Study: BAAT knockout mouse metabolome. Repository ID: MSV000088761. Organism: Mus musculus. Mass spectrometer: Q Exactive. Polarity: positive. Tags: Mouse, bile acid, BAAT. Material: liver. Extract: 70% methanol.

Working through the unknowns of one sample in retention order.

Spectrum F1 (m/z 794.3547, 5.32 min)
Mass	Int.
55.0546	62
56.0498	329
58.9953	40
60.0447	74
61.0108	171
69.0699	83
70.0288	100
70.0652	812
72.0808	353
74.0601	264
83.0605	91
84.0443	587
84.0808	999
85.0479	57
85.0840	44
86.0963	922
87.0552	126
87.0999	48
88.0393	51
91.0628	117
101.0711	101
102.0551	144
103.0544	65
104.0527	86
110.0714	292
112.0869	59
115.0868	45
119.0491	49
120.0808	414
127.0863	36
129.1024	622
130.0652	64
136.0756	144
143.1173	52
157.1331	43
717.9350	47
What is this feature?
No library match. No formula scored well. Fragments with one fitting formula: 136.0756 C8H10NO+, 130.0652 C9H8N+, 112.0869 C5H10N3+, 110.0714 C5H8N3+, 103.0544 C8H7+, 102.0551 C4H8NO2+, 101.0711 C4H9N2O+, 88.0393 C3H6NO2+, 87.0552 C3H7N2O+, 86.0963 C5H12N+, 84.0808 C5H10N+, 84.0443 C4H6NO+, 83.0605 C4H7N2+, 74.0601 C3H8NO+, 72.0808 C4H10N+, 70.0652 C4H8N+, 70.0288 C3H4NO+, 69.0699 C5H9+, 60.0447 C2H6NO+, 56.0498 C3H6N+, 55.0546 C4H7+. Possible markers: 110.0714 (histidine immonium), 86.0963 (leucine or isoleucine immonium), 84.0808 (lysine or pipecolate immonium).

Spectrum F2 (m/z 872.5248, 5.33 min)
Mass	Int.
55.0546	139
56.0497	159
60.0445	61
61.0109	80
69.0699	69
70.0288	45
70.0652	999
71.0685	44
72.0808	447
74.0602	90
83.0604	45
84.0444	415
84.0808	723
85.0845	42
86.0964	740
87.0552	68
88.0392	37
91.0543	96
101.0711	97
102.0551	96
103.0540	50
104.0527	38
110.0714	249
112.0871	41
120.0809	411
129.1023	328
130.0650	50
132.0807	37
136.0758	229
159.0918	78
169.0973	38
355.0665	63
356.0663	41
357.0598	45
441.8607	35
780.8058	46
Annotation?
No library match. No formula scored well. Fragments with one fitting formula: 159.0918 C10H11N2+, 136.0758 C8H10NO+, 110.0714 C5H8N3+, 102.0551 C4H8NO2+, 101.0711 C4H9N2O+, 91.0543 C7H7+, 87.0552 C3H7N2O+, 86.0964 C5H12N+, 84.0808 C5H10N+, 84.0444 C4H6NO+, 74.0602 C3H8NO+, 72.0808 C4H10N+, 70.0652 C4H8N+, 69.0699 C5H9+, 60.0445 C2H6NO+, 56.0497 C3H6N+, 55.0546 C4H7+. Possible markers: 136.0758 (tyrosine immonium), 110.0714 (histidine immonium), 86.0964 (leucine or isoleucine immonium).

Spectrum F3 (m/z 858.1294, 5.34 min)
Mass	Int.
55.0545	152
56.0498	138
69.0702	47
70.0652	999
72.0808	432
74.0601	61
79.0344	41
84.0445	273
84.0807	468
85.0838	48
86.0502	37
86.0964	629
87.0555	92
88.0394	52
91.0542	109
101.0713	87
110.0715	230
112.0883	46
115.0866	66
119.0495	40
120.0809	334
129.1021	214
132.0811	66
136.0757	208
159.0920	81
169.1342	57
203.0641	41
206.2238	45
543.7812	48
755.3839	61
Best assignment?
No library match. No formula scored well. Fragments with one fitting formula: 159.0920 C10H11N2+, 136.0757 C8H10NO+, 132.0811 C9H10N+, 115.0866 C5H11N2O+, 110.0715 C5H8N3+, 101.0713 C4H9N2O+, 91.0542 C7H7+, 88.0394 C3H6NO2+, 87.0555 C3H7N2O+, 86.0964 C5H12N+, 84.0807 C5H10N+, 84.0445 C4H6NO+, 74.0601 C3H8NO+, 72.0808 C4H10N+, 70.0652 C4H8N+, 56.0498 C3H6N+, 55.0545 C4H7+. Possible markers: 136.0757 (tyrosine immonium), 110.0715 (histidine immonium), 86.0964 (leucine or isoleucine immonium).

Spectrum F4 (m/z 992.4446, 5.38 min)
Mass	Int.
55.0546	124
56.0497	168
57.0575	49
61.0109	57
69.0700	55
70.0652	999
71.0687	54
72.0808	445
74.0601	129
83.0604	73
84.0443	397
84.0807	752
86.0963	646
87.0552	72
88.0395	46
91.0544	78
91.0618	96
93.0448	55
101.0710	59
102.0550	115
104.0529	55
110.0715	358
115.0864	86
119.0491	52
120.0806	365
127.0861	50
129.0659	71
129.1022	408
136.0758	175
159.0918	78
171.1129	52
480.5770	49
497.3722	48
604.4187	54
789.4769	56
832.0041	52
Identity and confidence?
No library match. No formula scored well. Fragments with one fitting formula: 171.1129 C8H15N2O2+, 159.0918 C10H11N2+, 136.0758 C8H10NO+, 129.0659 C5H9N2O2+, 115.0864 C5H11N2O+, 110.0715 C5H8N3+, 102.0550 C4H8NO2+, 101.0710 C4H9N2O+, 93.0448 C5H5N2+, 91.0544 C7H7+, 87.0552 C3H7N2O+, 86.0963 C5H12N+, 84.0807 C5H10N+, 84.0443 C4H6NO+, 83.0604 C4H7N2+, 74.0601 C3H8NO+, 72.0808 C4H10N+, 70.0652 C4H8N+, 69.0700 C5H9+, 56.0497 C3H6N+, 55.0546 C4H7+. Possible markers: 136.0758 (tyrosine immonium), 110.0715 (histidine immonium), 86.0963 (leucine or isoleucine immonium).

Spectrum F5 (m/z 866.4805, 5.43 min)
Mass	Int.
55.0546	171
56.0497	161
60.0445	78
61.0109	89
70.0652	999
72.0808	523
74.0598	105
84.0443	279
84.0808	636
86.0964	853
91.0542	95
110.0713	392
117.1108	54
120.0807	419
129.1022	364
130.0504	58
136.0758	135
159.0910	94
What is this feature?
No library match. No formula scored well. Fragments with one fitting formula: 136.0758 C8H10NO+, 130.0504 C5H8NO3+, 110.0713 C5H8N3+, 91.0542 C7H7+, 86.0964 C5H12N+, 84.0808 C5H10N+, 84.0443 C4H6NO+, 74.0598 C3H8NO+, 72.0808 C4H10N+, 70.0652 C4H8N+, 60.0445 C2H6NO+, 56.0497 C3H6N+, 55.0546 C4H7+. Possible markers: 110.0713 (histidine immonium), 86.0964 (leucine or isoleucine immonium), 84.0808 (lysine or pipecolate immonium).

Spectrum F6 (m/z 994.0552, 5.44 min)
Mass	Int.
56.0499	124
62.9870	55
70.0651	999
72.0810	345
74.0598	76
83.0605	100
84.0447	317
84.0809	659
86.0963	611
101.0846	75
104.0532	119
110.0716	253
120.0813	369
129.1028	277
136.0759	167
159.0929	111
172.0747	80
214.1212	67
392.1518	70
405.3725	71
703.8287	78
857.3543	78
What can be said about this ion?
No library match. No formula scored well. Fragments with one fitting formula: 136.0759 C8H10NO+, 110.0716 C5H8N3+, 86.0963 C5H12N+, 84.0809 C5H10N+, 84.0447 C4H6NO+, 83.0605 C4H7N2+, 74.0598 C3H8NO+, 72.0810 C4H10N+, 70.0651 C4H8N+, 56.0499 C3H6N+. Possible markers: 136.0759 (tyrosine immonium), 110.0716 (histidine immonium), 86.0963 (leucine or isoleucine immonium).

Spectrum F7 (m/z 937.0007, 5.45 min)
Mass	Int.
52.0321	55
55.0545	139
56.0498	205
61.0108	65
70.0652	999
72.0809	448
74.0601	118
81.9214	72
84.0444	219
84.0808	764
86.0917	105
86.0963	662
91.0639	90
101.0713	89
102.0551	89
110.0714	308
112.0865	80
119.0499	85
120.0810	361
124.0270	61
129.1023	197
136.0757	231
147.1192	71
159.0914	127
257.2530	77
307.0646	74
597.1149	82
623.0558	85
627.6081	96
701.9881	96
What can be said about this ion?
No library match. No formula scored well. Fragments with one fitting formula: 159.0914 C10H11N2+, 136.0757 C8H10NO+, 112.0865 C5H10N3+, 110.0714 C5H8N3+, 102.0551 C4H8NO2+, 101.0713 C4H9N2O+, 86.0963 C5H12N+, 84.0808 C5H10N+, 84.0444 C4H6NO+, 74.0601 C3H8NO+, 72.0809 C4H10N+, 70.0652 C4H8N+, 56.0498 C3H6N+, 55.0545 C4H7+. Possible markers: 136.0757 (tyrosine immonium), 110.0714 (histidine immonium), 86.0963 (leucine or isoleucine immonium).

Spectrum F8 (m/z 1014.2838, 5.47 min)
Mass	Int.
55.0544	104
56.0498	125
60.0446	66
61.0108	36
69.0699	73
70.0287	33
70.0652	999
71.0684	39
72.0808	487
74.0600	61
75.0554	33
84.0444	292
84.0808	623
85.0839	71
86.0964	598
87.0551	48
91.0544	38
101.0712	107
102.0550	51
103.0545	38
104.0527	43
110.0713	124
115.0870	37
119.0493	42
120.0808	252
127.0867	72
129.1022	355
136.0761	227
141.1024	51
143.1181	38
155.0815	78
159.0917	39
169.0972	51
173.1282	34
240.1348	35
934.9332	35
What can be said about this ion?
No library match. No formula scored well. Fragments with one fitting formula: 169.0972 C8H13N2O2+, 155.0815 C7H11N2O2+, 141.1024 C7H13N2O+, 136.0761 C8H10NO+, 127.0867 C6H11N2O+, 110.0713 C5H8N3+, 102.0550 C4H8NO2+, 101.0712 C4H9N2O+, 86.0964 C5H12N+, 84.0808 C5H10N+, 84.0444 C4H6NO+, 74.0600 C3H8NO+, 72.0808 C4H10N+, 70.0652 C4H8N+, 69.0699 C5H9+, 60.0446 C2H6NO+, 56.0498 C3H6N+, 55.0544 C4H7+. Possible markers: 136.0761 (tyrosine immonium), 86.0964 (leucine or isoleucine immonium), 84.0808 (lysine or pipecolate immonium).
